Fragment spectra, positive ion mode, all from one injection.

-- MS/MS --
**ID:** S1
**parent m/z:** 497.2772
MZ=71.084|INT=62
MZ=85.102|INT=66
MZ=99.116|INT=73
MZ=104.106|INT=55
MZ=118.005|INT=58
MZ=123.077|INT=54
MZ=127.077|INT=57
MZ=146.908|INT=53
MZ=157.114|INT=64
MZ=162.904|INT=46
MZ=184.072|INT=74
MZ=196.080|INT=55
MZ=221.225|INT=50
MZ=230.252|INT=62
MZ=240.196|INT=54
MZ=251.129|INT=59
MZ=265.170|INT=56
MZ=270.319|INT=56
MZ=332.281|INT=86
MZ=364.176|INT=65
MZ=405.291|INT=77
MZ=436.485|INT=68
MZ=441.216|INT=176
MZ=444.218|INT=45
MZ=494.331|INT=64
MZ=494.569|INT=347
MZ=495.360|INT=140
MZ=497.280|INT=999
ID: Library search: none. No confident formula. Low-mass fragments fit 104.106 C5H14NO+, 99.116 C7H15+. Observed at 9.4 min.

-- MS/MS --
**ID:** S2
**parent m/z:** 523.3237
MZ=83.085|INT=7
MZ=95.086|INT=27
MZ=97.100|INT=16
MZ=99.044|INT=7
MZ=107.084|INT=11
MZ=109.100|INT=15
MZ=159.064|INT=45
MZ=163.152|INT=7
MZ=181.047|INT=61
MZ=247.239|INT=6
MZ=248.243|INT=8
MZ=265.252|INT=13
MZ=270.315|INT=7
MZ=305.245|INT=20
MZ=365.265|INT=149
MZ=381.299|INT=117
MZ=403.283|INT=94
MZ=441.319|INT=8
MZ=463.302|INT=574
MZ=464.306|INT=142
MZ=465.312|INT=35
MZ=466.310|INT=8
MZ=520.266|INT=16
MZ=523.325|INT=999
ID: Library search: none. Candidate ion formulas, none certain: C27H48NaO8+ (88% of fragment height). Mass differences fit C2H4O2 to 463.302. Observed at 9.5 min.

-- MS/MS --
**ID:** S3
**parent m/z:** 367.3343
MZ=81.068|INT=206
MZ=91.053|INT=212 C7H7+
MZ=95.084|INT=447
MZ=105.069|INT=338 C8H9+
MZ=107.085|INT=237 C8H11+
MZ=117.069|INT=325 C9H9+
MZ=121.100|INT=96 C9H13+
MZ=131.085|INT=210 C10H11+
MZ=133.100|INT=310 C10H13+
MZ=135.115|INT=169
MZ=137.135|INT=97
MZ=143.085|INT=197 C11H11+
MZ=145.100|INT=719 C11H13+
MZ=147.116|INT=415 C11H15+
MZ=149.131|INT=143 C11H17+
MZ=157.102|INT=389
MZ=159.116|INT=999 C12H15+
MZ=173.131|INT=333 C13H17+
MZ=185.041|INT=475
MZ=199.150|INT=122
MZ=213.162|INT=148 C16H21+
MZ=219.208|INT=109 C16H27+
MZ=227.178|INT=174 C17H23+
MZ=241.197|INT=221
MZ=261.071|INT=102
MZ=294.053|INT=425
MZ=324.324|INT=218
MZ=367.334|INT=315 C27H43+ precursor
ID: Likely formula C27H46O2 ([M+H-2H2O]+, ion C27H43+). (p = 0.83). Observed at 9.5 min.
Ranked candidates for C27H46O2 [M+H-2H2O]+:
  7alpha-Hydroxycholesterol, CC(C)CCCC(C)C1CCC2C3C(O)C=C4CC(O)CCC4(C)C3CCC12C: 0.17
  4beta-hydroxy-cholesterol (LMST01010014), CC(C)CCCC(C)C1CCC2C3CC=C4C(O)C(O)CCC4(C)C3CCC12C: 0.11
  CC(C)CCCC(C)C1CCC2C3CC=C4CC(O)CCC4(C)C3(O)CCC12C: 0.07
  CC(C)CCCC(C)C1CCC2C3CC=C4CC(O)C(O)CC4(C)C3CCC12C: 0.05
  something else: 0.60

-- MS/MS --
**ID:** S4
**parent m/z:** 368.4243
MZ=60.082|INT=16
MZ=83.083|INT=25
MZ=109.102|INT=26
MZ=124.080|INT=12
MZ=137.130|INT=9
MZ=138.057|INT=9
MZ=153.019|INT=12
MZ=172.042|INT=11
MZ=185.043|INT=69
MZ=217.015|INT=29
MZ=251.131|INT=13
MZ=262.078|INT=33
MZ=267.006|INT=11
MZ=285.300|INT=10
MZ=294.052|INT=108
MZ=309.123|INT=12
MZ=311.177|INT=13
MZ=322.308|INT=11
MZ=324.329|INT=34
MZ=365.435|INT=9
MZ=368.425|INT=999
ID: Best ion formula, uncertain: C25H54N+. A better scan would help confirm this. Observed at 9.7 min.

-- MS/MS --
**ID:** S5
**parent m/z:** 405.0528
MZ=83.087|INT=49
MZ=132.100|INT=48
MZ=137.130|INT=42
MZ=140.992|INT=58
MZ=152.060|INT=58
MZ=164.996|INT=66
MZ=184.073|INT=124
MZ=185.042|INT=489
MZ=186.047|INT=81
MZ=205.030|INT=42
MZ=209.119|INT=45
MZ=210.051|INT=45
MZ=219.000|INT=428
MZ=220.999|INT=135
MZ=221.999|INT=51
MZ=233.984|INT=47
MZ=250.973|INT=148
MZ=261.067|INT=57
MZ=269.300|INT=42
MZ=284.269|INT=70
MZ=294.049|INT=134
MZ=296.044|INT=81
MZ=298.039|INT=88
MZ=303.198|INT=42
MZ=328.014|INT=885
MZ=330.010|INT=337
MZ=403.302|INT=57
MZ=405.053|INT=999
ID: Likely formula C24H18ClS2 ([M]+, ion C24H18ClS2+). Observed at 9.7 min.

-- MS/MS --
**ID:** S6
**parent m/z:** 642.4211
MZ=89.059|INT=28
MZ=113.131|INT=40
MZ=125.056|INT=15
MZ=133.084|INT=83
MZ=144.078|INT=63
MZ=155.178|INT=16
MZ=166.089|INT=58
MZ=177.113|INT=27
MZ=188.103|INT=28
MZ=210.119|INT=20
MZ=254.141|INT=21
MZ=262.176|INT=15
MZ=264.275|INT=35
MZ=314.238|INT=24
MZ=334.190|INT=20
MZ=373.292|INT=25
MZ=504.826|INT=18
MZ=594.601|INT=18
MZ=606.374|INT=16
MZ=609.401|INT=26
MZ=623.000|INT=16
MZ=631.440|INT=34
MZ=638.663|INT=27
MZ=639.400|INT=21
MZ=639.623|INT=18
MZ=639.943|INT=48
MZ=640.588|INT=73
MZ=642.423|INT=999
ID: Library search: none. No confident formula. Low-mass fragments fit 155.178 C11H23+, 113.131 C8H17+, 89.059 C4H9O2+. Observed at 9.7 min.

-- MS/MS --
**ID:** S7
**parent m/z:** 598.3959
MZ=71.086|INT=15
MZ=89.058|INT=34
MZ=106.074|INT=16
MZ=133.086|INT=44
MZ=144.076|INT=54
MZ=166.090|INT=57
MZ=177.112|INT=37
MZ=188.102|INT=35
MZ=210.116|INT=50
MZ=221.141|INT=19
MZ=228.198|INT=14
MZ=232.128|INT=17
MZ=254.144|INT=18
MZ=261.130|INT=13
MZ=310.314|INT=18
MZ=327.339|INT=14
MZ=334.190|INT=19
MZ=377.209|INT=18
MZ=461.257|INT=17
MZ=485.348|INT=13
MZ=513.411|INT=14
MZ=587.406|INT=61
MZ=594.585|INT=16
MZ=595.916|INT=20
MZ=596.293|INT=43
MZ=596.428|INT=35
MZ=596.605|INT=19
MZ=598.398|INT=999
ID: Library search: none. No confident formula. Low-mass fragments fit 71.086 C5H11+. Observed at 9.8 min.

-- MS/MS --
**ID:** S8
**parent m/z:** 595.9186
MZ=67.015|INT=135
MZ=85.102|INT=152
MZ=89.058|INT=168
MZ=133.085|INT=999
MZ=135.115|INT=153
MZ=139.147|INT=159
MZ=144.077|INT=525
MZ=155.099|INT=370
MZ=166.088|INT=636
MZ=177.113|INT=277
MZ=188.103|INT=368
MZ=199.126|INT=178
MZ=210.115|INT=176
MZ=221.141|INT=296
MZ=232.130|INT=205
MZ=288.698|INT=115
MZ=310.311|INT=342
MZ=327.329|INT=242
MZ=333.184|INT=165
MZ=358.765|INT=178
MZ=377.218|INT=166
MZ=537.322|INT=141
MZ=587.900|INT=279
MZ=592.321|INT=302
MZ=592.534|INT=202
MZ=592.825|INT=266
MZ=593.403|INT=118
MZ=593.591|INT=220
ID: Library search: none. No confident formula. Low-mass fragments fit 139.147 C10H19+. Observed at 9.8 min.

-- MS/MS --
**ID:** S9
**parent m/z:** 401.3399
MZ=81.069|INT=209 C6H9+
MZ=95.084|INT=351 C7H11+
MZ=105.069|INT=77 C8H9+
MZ=107.084|INT=148 C8H11+
MZ=109.100|INT=204 C8H13+
MZ=119.084|INT=77 C9H11+
MZ=131.083|INT=76
MZ=133.099|INT=130
MZ=135.116|INT=194 C10H15+
MZ=137.131|INT=71 C10H17+
MZ=145.101|INT=66
MZ=147.115|INT=113 C11H15+
MZ=149.131|INT=70 C11H17+
MZ=157.101|INT=124 C12H13+
MZ=159.117|INT=133 C12H15+
MZ=161.095|INT=105 C11H13O+
MZ=163.111|INT=109 C11H15O+
MZ=171.114|INT=92
MZ=173.131|INT=123 C13H17+
MZ=175.110|INT=240 C12H15O+
MZ=185.042|INT=112
MZ=219.002|INT=112
MZ=253.193|INT=74
MZ=283.265|INT=67
MZ=328.014|INT=390
MZ=365.322|INT=190
MZ=383.331|INT=321
MZ=401.341|INT=999 C27H45O2+ precursor
ID: Ion formula C27H45O2+; adduct and structure open. Likely class: Steroids and steroid derivatives. (p = 1.00). Observed at 9.8 min.

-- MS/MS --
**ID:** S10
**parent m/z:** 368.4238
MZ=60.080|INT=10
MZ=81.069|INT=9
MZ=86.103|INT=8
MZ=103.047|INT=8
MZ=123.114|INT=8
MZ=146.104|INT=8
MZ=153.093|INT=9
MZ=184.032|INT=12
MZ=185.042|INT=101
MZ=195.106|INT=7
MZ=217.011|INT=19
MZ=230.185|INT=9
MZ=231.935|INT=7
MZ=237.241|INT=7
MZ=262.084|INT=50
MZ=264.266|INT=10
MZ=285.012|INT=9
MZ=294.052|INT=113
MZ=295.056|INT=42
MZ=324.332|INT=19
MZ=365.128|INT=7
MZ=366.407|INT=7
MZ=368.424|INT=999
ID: Best ion formula, uncertain: C25H54N+. A better scan would help confirm this. Observed at 10.0 min.

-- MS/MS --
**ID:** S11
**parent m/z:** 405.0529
MZ=69.033|INT=31
MZ=95.083|INT=46
MZ=107.962|INT=29
MZ=137.134|INT=39
MZ=143.083|INT=30
MZ=153.126|INT=48
MZ=154.080|INT=29
MZ=171.139|INT=29
MZ=184.032|INT=62
MZ=185.041|INT=431 C12H9S+
MZ=185.140|INT=31
MZ=186.048|INT=46
MZ=196.000|INT=28
MZ=216.005|INT=38
MZ=219.003|INT=204 C12H8ClS+
MZ=220.004|INT=35
MZ=220.999|INT=69
MZ=225.154|INT=30
MZ=250.980|INT=35
MZ=261.070|INT=92 C18H13S+
MZ=283.261|INT=89
MZ=296.331|INT=62
MZ=298.038|INT=64
MZ=304.144|INT=29
MZ=328.013|INT=911 C18H13ClS2+•
MZ=330.013|INT=297
MZ=403.275|INT=44
MZ=405.052|INT=999 C24H18ClS2+ precursor
ID: Likely formula C24H18ClS2 ([M]+, ion C24H18ClS2+). (p = 0.84). Observed at 10.0 min.
Ranked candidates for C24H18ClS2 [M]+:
  Clc1ccc(Sc2ccc([S+](c3ccccc3)c3ccccc3)cc2)cc1 (in silico): 0.18
  (4-chlorophenyl)-phenyl-(4-phenylsulfanylphenyl)sulfanium, Clc1ccc([S+](c2ccccc2)c2ccc(Sc3ccccc3)cc2)cc1: 0.08
  something else: 0.74

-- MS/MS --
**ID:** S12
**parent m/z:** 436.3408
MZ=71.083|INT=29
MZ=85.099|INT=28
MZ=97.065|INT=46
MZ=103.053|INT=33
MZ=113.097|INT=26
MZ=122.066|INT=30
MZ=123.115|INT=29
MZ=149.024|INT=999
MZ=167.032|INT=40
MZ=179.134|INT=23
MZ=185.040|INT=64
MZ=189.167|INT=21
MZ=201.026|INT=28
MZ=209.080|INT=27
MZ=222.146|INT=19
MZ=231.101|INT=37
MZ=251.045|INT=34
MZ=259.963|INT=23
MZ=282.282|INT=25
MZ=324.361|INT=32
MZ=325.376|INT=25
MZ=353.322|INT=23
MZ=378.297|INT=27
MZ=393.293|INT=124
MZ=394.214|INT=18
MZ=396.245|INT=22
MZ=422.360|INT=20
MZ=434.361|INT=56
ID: Best ion formula, uncertain: C26H46NO4+. A better scan would help confirm this. Observed at 10.1 min.

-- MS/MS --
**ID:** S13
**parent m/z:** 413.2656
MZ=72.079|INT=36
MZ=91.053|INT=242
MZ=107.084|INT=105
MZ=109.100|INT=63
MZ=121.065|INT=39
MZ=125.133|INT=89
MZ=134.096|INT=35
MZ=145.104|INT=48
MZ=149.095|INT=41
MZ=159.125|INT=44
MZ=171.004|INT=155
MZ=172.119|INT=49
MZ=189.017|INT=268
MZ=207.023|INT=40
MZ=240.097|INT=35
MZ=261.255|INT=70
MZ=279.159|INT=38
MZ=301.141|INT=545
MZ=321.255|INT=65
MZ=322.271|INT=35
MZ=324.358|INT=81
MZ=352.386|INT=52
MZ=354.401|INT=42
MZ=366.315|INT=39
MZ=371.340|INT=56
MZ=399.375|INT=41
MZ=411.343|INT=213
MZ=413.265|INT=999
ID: Ion formula C24H38NaO4+; adduct and structure open. Observed at 10.1 min.

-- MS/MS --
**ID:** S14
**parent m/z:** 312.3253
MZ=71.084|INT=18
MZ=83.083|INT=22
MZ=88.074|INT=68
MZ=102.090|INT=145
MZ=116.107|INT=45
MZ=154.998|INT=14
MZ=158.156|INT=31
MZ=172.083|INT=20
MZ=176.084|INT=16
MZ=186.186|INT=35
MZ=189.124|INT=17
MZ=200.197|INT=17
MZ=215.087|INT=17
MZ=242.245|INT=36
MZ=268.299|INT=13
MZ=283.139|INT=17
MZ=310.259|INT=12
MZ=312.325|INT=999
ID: Ion formula C20H42NO+; adduct and structure open. A better scan would help confirm this. Observed at 10.2 min.

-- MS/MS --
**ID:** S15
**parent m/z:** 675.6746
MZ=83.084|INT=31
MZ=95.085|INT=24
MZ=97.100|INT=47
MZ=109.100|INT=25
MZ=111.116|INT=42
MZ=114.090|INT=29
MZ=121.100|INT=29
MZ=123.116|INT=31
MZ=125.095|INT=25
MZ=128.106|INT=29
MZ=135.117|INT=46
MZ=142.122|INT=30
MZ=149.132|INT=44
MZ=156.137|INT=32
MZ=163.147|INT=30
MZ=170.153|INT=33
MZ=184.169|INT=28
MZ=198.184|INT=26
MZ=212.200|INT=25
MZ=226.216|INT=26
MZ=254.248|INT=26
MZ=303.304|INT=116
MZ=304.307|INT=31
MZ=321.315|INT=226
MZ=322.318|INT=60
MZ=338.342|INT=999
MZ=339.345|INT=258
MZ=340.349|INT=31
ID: Ion formula C44H87N2O2+; adduct and structure open. Observed at 10.2 min.

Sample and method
Mass spectrometer: impact
Sample: medium: SCFM1 with 0.5% porcine gastric mucin; run type: medium control; time: 72 h
Project: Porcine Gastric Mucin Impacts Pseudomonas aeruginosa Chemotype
